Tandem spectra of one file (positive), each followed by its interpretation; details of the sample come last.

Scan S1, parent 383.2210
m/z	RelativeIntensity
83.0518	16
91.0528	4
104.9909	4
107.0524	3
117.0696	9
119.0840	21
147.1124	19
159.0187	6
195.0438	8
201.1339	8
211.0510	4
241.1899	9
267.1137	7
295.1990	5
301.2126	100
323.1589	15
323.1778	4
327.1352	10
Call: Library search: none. No formula scored well. Small ions: 147.1124 C6H15N2O2+, 117.0696 C9H9+. Eluted at 135 s.

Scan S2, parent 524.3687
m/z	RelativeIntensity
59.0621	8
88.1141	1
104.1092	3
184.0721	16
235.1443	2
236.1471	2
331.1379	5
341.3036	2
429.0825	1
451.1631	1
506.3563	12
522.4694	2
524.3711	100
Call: The ion is C26H55NO7P+. Eluted at 146 s.

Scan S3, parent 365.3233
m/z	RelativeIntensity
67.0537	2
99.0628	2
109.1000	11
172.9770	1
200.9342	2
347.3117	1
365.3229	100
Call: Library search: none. No formula scored well. Precursor loses H2O to 347.3117. Small ions: 67.0537 C5H7+. Eluted at 222 s.

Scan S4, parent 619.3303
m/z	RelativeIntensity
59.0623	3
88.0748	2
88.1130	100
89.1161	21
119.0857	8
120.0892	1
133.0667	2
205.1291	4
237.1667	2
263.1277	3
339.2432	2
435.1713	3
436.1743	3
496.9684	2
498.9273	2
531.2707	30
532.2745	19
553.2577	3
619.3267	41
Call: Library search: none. No formula scored well. Small ions: 119.0857 C9H11+, 88.1130 C5H14N+. Eluted at 182 s.

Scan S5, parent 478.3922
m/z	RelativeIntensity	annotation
59.0627	2
88.1129	100	C5H14N+
327.2263	3
371.1057	1
373.2367	3
401.2338	5
461.2946	6
478.3902	54	precursor
Call: Ion formula probably C29H52NO4+. A better scan would help confirm this. Eluted at 175 s.

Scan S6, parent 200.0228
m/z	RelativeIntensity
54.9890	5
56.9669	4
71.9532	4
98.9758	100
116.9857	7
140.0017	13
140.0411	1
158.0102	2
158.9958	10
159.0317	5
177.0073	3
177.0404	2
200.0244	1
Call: Reads as calcium adduct ion (CaC6H10NO4+). Eluted at 227 s.

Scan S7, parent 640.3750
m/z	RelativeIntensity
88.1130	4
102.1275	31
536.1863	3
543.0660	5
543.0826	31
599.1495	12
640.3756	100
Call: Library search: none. No formula scored well. Small ions: 102.1275 C6H16N+, 88.1130 C5H14N+. Eluted at 180 s.

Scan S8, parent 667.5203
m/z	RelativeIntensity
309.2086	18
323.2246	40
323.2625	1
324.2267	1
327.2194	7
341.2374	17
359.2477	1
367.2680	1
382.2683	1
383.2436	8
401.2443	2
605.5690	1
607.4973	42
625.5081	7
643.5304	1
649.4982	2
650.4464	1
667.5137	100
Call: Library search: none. No formula scored well. Precursor loses C2H2O to 625.5081, C2H4O2 to 607.4973. Eluted at 192 s.

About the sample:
Method: positive mode
Run type: pooled QC
Project: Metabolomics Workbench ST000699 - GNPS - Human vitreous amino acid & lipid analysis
